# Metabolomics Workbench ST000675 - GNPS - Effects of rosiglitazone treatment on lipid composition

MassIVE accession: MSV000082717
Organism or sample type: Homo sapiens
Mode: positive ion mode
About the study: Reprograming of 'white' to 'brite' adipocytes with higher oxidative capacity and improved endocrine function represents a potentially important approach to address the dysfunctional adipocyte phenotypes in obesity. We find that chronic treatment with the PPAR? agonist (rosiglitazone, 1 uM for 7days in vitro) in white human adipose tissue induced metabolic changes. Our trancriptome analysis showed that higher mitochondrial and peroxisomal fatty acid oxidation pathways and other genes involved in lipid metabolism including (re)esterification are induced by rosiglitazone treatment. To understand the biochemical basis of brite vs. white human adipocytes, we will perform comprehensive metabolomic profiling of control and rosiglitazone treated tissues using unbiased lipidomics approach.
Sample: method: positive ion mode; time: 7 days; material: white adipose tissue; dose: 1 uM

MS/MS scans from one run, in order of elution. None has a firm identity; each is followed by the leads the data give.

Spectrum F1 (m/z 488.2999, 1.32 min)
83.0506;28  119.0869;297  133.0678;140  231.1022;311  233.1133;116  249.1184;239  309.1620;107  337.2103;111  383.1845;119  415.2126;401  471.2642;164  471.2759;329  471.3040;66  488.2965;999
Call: Neutral losses: NH3 to 471.2759. Low-mass fragments fit 83.0506 C5H7O+. Formula: undetermined. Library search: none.

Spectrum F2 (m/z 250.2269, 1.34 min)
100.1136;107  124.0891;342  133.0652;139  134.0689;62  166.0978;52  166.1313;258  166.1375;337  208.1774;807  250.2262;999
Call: Tentative composition C15H28N3+. This scan alone may not settle the call. Much of the strong signal is not assigned to this ion.

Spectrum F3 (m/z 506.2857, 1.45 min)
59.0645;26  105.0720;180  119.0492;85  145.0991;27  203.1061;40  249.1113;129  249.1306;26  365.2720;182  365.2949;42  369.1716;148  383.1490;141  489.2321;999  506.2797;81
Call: Neutral losses: C2H8NO4P to 365.2720. Fragment formulas: 365.2720 C22H37O4+, 249.1113 C14H17O4+, 119.0492 C8H7O+. Tentative composition C24H45NO8P+. Much of the strong signal is not assigned to this ion.

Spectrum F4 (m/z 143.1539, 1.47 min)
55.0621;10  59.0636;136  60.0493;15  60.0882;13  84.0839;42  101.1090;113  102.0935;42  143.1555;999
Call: Tentative composition C8H19N2+. This spectrum alone may not be enough to confirm it.

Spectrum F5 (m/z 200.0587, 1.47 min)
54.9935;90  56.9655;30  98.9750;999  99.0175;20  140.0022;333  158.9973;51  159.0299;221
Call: Likely calcium adduct ion: CaC7H14NO3+.

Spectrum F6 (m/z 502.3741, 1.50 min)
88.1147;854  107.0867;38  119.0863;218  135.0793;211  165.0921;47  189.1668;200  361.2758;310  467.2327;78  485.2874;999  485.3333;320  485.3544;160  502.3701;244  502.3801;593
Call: Tentative composition C27H52NO7+. This scan alone may not settle the call.

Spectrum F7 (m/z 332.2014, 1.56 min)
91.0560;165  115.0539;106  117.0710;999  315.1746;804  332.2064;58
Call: Neutral losses: NH3 to 315.1746. Fragment formulas: 315.1746 C23H23O+, 117.0710 C9H9+, 115.0539 C9H7+. Tentative composition C23H26NO+.

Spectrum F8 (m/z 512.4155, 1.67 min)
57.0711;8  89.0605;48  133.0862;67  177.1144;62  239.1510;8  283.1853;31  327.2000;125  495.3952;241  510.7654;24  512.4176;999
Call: Assigned ions: 327.2000 C14H31O8+, 133.0862 C6H13O3+, 89.0605 C4H9O2+. The ion is C26H58NO8+.

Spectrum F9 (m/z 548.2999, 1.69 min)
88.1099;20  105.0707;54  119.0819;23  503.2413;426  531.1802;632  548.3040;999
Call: Neutral losses: C2H7N to 503.2413. Low-mass fragments fit 105.0707 C8H9+. Formula: undetermined. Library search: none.

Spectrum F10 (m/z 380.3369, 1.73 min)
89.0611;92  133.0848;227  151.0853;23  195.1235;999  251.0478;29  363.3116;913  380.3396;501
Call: Neutral losses: NH3 to 363.3116. Peaks explained: 363.3116 C20H43O5+, 195.1235 C8H19O5+. Likely 3,6,9,12-Tetraoxatetracosan-1-ol, CCCCCCCCCCCCOCCOCCOCCOCCO or a close isomer (C20H42O5, [M+NH4]+).
Chance of each structure for C20H42O5 [M+NH4]+: 0.79 3,6,9,12-Tetraoxatetracosan-1-ol, CCCCCCCCCCCCOCCOCCOCCOCCO; 0.04 2-[2-[2-[2-(3-methylundecoxy)ethoxy]ethoxy]ethoxy]ethanol, CCCCCCCCC(C)CCOCCOCCOCCOCCO; 0.17 something else

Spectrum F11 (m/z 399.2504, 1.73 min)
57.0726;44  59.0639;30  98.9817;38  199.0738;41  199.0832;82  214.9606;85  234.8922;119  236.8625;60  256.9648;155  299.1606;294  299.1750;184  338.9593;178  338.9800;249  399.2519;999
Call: Peaks explained: 299.1606 C12H28O6P+, 199.0738 C6H16O5P+. [M+H]+ of C18H39O7P; a weak lead is Tri(butoxyethyl)phosphate, CCCCOCCOP(=O)(OCCOCCCC)OCCOCCCC or something close to it.

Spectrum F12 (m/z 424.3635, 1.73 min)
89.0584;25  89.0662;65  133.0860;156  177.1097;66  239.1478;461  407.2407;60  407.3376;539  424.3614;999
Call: Neutral losses: NH3 to 407.3376. Fragments: 407.3376 C22H47O6+, 239.1478 C10H23O6+. Likely Laureth-5, CCCCCCCCCCCCOCCOCCOCCOCCOCCO or a close isomer (C22H46O6, [M+NH4]+). Likely class: Organooxygen compounds.
Chance of each structure for C22H46O6 [M+NH4]+: 0.77 Laureth-5, CCCCCCCCCCCCOCCOCCOCCOCCOCCO; 0.04 CCCCCCCCCCC(C)OCCOCCOCCOCCOCCO; 0.19 something else

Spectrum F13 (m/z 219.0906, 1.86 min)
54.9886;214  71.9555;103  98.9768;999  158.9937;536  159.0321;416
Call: Reads as metal adduct ion.

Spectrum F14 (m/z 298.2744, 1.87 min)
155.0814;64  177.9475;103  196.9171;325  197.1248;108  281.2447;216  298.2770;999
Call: The ion is C18H36NO2+. This scan alone may not settle the call.

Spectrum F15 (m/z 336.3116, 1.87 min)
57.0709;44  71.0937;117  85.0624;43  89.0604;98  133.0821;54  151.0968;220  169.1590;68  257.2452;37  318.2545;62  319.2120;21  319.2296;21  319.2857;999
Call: Neutral losses: NH3 to 319.2857. Main product ions: 319.2857 C18H39O4+, 169.1590 C11H21O+, 151.0968 C6H15O4+, 57.0709 C4H9+. [M+NH4]+ of C18H38O4; a weak lead is Triethylene Glycol Monododecyl Ether, CCCCCCCCCCCCOCCOCCOCCO or something close to it.
Chance of each structure for C18H38O4 [M+NH4]+: 0.64 Triethylene Glycol Monododecyl Ether, CCCCCCCCCCCCOCCOCCOCCO; 0.07 2-[2-[2-(10-methylundecoxy)ethoxy]ethoxy]ethanol, CC(C)CCCCCCCCCOCCOCCOCCO; 0.04 2-[2-[2-(3-methylundecoxy)ethoxy]ethoxy]ethanol, CCCCCCCCC(C)CCOCCOCCOCCO; 0.04 2-[2-[2-(9-methylundecoxy)ethoxy]ethoxy]ethanol, CCC(C)CCCCCCCCOCCOCCOCCO; 0.21 something else

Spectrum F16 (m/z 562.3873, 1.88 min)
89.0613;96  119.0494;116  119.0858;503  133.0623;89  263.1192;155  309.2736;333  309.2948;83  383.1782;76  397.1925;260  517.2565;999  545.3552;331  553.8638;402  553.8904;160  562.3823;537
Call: Low-mass fragments fit 119.0858 C9H11+, 89.0613 C4H9O2+. Formula: undetermined. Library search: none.

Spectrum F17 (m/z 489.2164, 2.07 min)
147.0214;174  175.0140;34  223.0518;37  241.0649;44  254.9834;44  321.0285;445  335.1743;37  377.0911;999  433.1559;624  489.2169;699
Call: Neutral losses: C4H8 to 433.1559. Tentative composition C23H39O7P2+. This ion alone may not settle the call.

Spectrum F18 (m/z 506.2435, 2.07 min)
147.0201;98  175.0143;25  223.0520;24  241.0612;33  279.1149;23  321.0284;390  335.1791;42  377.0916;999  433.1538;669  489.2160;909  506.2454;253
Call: Fragments: 489.2160 C23H39O7P2+, 433.1538 C19H31O7P2+, 377.0916 C15H23O7P2+, 335.1791 C19H28O3P+, 321.0284 C11H15O7P2+, 147.0201 C5H8O3P+. Ion C23H42NO7P2+, likely [M+NH4]+ of C23H38O7P2; structure open.
Chance of each structure for C23H38O7P2 [M+NH4]+: 0.18 CC(C)(C)c1cc(C(C)(C)C)c(OP2OCC3(CO2)COP(=O)(O)OC3)c(C(C)(C)C)c1 (in silico); 0.82 something else

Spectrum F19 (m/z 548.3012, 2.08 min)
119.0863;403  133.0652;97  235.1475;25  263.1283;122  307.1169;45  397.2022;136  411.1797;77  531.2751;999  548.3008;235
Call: Neutral losses: NH3 to 531.2751. Main product ions: 531.2751 C33H39O6+, 119.0863 C9H11+. Ion C33H42NO6+, likely [M+NH4]+ of C33H38O6; structure open.

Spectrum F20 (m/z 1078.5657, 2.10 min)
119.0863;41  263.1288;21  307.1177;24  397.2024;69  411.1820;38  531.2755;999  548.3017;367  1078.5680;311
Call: Tentative composition C66H80NO12+. This ion alone may not settle the call. Much of the strong signal is not assigned to this ion.

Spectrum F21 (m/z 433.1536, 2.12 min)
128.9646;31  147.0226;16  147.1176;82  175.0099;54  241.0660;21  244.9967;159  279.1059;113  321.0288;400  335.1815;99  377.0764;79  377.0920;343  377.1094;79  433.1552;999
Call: Neutral losses: C4H8 to 377.0920, H3PO4 to 335.1815. Low-mass fragments fit 147.1176 C11H15+. Formula candidates: C20H25N4O5S+, score 0.13. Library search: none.

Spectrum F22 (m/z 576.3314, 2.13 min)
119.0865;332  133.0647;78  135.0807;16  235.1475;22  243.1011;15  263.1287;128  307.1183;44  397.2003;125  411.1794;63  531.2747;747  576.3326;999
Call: Neutral losses: C2H7N to 531.2747. Low-mass fragments fit 119.0865 C9H11+. Formula candidates: C35H46NO6+, score 0.16. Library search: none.

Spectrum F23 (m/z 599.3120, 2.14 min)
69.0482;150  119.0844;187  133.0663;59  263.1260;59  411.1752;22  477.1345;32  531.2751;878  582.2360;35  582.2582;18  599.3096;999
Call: Formula candidates: C34H48O7P+, score 0.19. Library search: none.

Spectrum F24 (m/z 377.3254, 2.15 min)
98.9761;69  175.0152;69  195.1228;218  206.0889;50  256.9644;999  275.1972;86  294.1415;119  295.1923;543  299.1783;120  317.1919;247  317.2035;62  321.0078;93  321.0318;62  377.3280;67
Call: Tentative composition C21H45O5+. This scan alone may not settle the call.

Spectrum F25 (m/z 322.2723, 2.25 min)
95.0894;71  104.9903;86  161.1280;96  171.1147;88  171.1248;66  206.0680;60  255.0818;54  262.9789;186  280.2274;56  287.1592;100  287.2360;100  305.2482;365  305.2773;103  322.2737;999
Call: Neutral losses: NH3 to 305.2482, H2O + NH3 to 287.2360, C3H6 to 280.2274. Peaks explained: 305.2482 C20H33O2+, 287.2360 C20H31O+, 280.2274 C17H30NO2+. The ion is C20H36NO2+.

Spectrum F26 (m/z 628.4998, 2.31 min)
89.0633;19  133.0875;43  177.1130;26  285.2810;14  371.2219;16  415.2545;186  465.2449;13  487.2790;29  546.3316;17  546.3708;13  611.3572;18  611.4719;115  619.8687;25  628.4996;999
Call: Fragments: 611.4719 C32H67O10+, 415.2545 C18H39O10+. [M+NH4]+ of C32H66O10; a weak lead is CCCCCCCCCCCCCCOCCOCCOCCOCCOCCOCCOCCOCCOCCO or something close to it.
Chance of each structure for C32H66O10 [M+NH4]+: 0.44 CCCCCCCCCCCCCCOCCOCCOCCOCCOCCOCCOCCOCCOCCO; 0.03 CCCCCCCCCCCCC(C)OCCOCCOCCOCCOCCOCCOCCOCCOCCO (in silico); 0.53 something else

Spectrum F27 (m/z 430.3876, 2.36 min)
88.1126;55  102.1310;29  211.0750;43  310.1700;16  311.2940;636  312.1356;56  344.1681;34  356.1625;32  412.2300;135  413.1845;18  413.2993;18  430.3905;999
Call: The ion is C25H52NO4+. This scan alone may not settle the call.

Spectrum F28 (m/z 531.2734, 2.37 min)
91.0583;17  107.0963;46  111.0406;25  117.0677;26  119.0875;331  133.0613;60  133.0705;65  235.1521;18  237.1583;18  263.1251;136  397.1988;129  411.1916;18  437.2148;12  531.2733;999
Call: Tentative composition C33H39O6+. This ion alone may not settle the call.

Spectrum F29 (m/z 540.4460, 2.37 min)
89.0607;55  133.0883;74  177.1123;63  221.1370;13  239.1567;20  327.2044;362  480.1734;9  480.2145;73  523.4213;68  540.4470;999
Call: Neutral losses: NH3 to 523.4213. Tentative composition C28H62NO8+.
